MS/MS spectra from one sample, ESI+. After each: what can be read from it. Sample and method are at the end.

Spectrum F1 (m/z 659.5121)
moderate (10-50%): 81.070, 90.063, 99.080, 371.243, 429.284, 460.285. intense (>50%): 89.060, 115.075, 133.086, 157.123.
Formula candidates: C37H71O9+, score 0.24. Fragments with one fitting formula: 157.123 C9H17O2+, 115.075 C6H11O2+, 99.080 C6H11O+, 89.060 C4H9O2+, 81.070 C6H9+. Observed at 12.5 min.

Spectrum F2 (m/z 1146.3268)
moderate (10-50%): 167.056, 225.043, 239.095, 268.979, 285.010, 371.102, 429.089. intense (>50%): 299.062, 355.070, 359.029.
Reads as siloxane background ion. Observed at 12.8 min.

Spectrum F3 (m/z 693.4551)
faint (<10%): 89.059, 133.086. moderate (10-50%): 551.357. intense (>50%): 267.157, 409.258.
Tentative composition C34H70KO11+. Another ion of the same compound would help confirm this. Observed at 12.9 min.

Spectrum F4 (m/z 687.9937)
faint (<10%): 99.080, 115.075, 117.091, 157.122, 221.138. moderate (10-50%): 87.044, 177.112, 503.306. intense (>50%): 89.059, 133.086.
Fragments with one fitting formula: 157.122 C9H17O2+, 115.075 C6H11O2+, 99.080 C6H11O+, 89.059 C4H9O2+, 87.044 C4H7O2+. Observed at 12.7 min.

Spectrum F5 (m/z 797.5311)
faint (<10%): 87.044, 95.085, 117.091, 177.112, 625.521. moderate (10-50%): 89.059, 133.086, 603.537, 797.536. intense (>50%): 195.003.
Tentative composition C42H79NaO10P+. Observed at 12.6 min.
Assigned peaks: 797.536 C42H79NaO10P+ (precursor); 625.521 C41H69O4+ (loss of CH10NaO6P); 603.537 C39H71O4+ (loss of C3H8NaO6P); 195.003 C3H9NaO6P+; 87.044 C4H7O2+

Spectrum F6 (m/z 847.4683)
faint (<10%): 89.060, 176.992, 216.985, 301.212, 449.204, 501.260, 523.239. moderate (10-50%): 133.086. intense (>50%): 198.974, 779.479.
Fragments with one fitting formula: 89.060 C4H9O2+. Observed at 12.6 min.

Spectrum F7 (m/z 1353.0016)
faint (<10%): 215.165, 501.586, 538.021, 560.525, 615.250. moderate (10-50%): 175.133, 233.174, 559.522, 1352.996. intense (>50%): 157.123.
Fragments with one fitting formula: 157.123 C9H17O2+. Observed at 12.8 min.

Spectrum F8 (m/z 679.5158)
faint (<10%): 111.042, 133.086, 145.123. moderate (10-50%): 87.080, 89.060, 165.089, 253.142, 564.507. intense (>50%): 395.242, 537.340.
Tentative composition C40H71O8+. Observed at 12.9 min.

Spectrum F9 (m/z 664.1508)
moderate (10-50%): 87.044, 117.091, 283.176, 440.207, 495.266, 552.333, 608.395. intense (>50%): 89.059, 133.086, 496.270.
Fragments with one fitting formula: 117.091 C6H13O2+, 89.059 C4H9O2+, 87.044 C4H7O2+. Observed at 12.7 min.

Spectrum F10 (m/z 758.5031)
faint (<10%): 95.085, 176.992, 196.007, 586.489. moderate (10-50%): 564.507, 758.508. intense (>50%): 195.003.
Tentative composition C39H75NaO10P+. Observed at 12.6 min.

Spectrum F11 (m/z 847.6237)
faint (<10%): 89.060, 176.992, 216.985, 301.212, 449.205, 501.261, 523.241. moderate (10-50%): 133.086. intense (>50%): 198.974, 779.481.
Fragments with one fitting formula: 89.060 C4H9O2+. Observed at 12.6 min.

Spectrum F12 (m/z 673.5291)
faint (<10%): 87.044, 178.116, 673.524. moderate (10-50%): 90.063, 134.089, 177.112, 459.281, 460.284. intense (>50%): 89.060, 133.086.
Likely formula C34H70O11 ([M+NH4]+, ion C34H74NO11+). What was isolated is the M+1 isotope of that ion. Observed at 12.6 min.

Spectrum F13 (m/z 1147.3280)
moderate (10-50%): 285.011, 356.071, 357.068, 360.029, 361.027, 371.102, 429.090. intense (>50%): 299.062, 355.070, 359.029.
Reads as siloxane background ion. Observed at 12.7 min.

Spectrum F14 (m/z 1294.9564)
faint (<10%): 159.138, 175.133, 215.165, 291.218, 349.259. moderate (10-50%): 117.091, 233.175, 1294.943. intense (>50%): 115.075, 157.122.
Tentative composition C66H136NO22+. Another ion of the same compound would help confirm this. Observed at 12.5 min.
Assigned peaks: 1294.943 C66H136NO22+ (precursor); 233.175 C12H25O4+; 215.165 C12H23O3+; 175.133 C9H19O3+; 157.122 C9H17O2+; 117.091 C6H13O2+; 115.075 C6H11O2+

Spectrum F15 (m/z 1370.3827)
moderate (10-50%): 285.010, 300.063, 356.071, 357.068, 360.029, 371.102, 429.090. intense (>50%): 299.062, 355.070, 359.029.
Reads as siloxane background ion. Observed at 12.6 min.

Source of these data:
Organism: Escherichia coli
Acquired on: Orbitrap ID-X
Preparation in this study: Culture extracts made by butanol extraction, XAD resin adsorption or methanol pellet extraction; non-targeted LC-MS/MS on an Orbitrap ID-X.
Extract: XAD resin
Medium: M20
Method: Orbitrap ID-X LC-MS/MS
Dataset: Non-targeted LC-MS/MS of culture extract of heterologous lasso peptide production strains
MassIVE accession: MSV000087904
